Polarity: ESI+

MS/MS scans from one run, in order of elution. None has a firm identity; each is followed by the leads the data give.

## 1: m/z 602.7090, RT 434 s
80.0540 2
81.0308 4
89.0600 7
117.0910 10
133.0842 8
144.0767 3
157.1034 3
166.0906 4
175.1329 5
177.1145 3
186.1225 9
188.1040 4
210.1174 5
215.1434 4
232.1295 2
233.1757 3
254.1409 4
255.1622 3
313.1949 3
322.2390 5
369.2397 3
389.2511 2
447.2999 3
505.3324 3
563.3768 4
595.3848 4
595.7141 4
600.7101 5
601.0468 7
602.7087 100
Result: Fragments with one fitting formula: 144.0767 C5H10N3O2+, 117.0910 C6H13O2+, 89.0600 C4H9O2+. Possible markers: 89.0600 (polyethylene glycol unit).

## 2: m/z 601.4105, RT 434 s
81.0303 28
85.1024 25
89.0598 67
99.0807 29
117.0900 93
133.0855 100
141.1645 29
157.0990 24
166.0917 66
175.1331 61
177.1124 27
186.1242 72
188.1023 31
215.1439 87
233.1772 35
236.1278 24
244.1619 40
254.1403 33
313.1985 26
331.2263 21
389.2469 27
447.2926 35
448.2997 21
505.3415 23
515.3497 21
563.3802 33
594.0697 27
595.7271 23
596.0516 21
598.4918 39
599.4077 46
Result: Fragments with one fitting formula: 133.0855 C6H13O3+, 99.0807 C6H11O+, 89.0598 C4H9O2+. Possible markers: 133.0855 (polyethylene glycol unit), 89.0598 (polyethylene glycol unit).

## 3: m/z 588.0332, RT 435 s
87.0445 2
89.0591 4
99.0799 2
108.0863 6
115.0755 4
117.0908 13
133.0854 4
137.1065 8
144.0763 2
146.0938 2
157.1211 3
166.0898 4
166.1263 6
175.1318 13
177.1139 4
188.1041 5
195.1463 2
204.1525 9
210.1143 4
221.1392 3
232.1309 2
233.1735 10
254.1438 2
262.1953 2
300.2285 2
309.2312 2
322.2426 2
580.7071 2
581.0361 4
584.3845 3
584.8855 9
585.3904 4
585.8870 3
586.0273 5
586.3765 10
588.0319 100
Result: Fragments with one fitting formula: 144.0763 C5H10N3O2+, 137.1065 C8H13N2+, 117.0908 C6H13O2+, 115.0755 C6H11O2+, 89.0591 C4H9O2+, 87.0445 C4H7O2+. Possible markers: 89.0591 (polyethylene glycol unit).

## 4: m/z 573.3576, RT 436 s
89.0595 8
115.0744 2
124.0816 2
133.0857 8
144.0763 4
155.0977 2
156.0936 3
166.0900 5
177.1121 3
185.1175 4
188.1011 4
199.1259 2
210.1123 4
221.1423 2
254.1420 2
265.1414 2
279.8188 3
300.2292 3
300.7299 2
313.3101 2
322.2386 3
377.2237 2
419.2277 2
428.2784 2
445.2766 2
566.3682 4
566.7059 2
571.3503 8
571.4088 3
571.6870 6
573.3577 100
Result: Fragments with one fitting formula: 144.0763 C5H10N3O2+, 133.0857 C6H13O3+, 89.0595 C4H9O2+. Possible markers: 133.0857 (polyethylene glycol unit), 89.0595 (polyethylene glycol unit).

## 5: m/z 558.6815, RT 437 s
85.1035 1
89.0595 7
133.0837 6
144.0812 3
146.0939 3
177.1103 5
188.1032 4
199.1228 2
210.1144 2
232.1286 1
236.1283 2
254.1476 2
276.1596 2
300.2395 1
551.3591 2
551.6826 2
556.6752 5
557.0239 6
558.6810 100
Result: Fragments with one fitting formula: 144.0812 C10H10N+, 89.0595 C4H9O2+. Possible markers: 89.0595 (polyethylene glycol unit).

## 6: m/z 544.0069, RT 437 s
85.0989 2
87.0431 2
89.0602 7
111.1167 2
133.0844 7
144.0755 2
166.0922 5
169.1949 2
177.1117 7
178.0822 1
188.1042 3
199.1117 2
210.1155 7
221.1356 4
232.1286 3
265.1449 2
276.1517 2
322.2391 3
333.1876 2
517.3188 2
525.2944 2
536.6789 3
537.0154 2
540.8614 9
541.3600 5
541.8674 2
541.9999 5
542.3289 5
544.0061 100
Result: Fragments with one fitting formula: 169.1949 C12H25+, 111.1167 C8H15+, 89.0602 C4H9O2+. Possible markers: 89.0602 (polyethylene glycol unit).

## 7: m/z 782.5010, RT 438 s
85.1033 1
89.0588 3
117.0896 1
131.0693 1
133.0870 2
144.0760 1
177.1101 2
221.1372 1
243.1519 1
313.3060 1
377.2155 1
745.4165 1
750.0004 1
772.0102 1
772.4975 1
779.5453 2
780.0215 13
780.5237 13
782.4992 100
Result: Fragments with one fitting formula: 144.0760 C5H10N3O2+, 89.0588 C4H9O2+. Possible markers: 89.0588 (polyethylene glycol unit).

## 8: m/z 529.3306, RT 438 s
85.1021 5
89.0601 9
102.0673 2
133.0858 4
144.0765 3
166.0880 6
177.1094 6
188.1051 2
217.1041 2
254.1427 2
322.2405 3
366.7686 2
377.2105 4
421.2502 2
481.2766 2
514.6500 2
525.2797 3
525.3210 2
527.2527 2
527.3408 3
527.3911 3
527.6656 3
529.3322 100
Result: Fragments with one fitting formula: 144.0765 C5H10N3O2+, 133.0858 C6H13O3+, 89.0601 C4H9O2+. Possible markers: 133.0858 (polyethylene glycol unit), 89.0601 (polyethylene glycol unit).

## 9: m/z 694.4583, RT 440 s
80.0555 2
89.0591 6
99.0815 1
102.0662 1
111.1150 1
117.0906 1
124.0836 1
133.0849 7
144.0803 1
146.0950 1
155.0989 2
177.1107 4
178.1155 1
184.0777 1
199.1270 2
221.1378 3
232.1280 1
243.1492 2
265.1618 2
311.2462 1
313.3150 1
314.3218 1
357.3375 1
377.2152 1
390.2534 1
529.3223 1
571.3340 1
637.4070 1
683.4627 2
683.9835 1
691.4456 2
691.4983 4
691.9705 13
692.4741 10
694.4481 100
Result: Fragments with one fitting formula: 144.0803 C10H10N+, 117.0906 C6H13O2+, 89.0591 C4H9O2+. Possible markers: 89.0591 (polyethylene glycol unit).

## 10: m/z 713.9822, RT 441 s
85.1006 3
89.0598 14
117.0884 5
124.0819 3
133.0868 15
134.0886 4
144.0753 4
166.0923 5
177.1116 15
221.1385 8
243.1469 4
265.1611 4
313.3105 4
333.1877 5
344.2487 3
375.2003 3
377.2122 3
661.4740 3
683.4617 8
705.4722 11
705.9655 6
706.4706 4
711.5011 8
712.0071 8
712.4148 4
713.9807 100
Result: Fragments with one fitting formula: 89.0598 C4H9O2+, 85.1006 C6H13+. Possible markers: 89.0598 (polyethylene glycol unit).

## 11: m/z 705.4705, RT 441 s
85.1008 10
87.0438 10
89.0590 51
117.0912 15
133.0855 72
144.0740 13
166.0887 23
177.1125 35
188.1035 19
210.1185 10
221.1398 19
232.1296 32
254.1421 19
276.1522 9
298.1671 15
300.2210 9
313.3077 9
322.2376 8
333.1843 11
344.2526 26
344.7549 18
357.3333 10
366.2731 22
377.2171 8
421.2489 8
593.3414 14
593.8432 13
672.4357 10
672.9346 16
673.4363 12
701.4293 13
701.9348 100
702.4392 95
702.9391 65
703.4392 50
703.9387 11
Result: Fragments with one fitting formula: 117.0912 C6H13O2+, 89.0590 C4H9O2+, 87.0438 C4H7O2+, 85.1008 C6H13+. Possible markers: 89.0590 (polyethylene glycol unit).

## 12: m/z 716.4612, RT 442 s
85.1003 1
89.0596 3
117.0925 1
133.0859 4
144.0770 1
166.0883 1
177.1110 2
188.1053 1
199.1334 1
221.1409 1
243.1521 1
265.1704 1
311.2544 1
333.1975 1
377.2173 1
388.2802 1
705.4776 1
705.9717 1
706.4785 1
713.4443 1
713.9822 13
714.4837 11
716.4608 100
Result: Best ion formula, uncertain: C34H70NO12S+. This scan alone may not settle the call.

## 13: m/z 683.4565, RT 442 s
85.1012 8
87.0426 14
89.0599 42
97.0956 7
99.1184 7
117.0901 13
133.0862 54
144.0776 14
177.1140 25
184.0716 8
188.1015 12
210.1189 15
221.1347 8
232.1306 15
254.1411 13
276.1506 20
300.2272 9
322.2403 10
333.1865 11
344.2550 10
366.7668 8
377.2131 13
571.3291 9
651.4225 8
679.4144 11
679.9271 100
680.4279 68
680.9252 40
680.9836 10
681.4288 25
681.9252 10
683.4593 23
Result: Fragments with one fitting formula: 133.0862 C6H13O3+, 89.0599 C4H9O2+, 85.1012 C6H13+. Possible markers: 133.0862 (polyethylene glycol unit), 89.0599 (polyethylene glycol unit).

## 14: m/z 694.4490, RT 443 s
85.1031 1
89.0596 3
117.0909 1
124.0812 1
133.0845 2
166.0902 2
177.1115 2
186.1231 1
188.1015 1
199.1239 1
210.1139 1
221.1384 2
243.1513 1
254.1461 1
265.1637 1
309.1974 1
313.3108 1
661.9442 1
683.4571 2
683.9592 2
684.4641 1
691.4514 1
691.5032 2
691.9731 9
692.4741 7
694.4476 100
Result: Fragments with one fitting formula: 117.0909 C6H13O2+, 89.0596 C4H9O2+. Possible markers: 89.0596 (polyethylene glycol unit).

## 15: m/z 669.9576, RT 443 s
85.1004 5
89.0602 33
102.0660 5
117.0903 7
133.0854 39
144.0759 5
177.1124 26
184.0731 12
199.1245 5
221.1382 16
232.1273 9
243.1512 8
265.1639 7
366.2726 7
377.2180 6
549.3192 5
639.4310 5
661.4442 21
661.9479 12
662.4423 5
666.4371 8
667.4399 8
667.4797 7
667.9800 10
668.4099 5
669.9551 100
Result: Fragments with one fitting formula: 144.0759 C5H10N3O2+, 102.0660 C3H8N3O+, 89.0602 C4H9O2+, 85.1004 C6H13+. Possible markers: 89.0602 (polyethylene glycol unit).

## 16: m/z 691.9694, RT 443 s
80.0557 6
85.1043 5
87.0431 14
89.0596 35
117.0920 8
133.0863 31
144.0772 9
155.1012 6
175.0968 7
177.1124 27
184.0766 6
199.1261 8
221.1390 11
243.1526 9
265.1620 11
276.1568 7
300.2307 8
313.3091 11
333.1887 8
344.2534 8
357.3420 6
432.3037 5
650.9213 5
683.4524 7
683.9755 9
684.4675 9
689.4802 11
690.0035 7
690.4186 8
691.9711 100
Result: Fragments with one fitting formula: 133.0863 C6H13O3+, 89.0596 C4H9O2+. Possible markers: 133.0863 (polyethylene glycol unit), 89.0596 (polyethylene glycol unit).
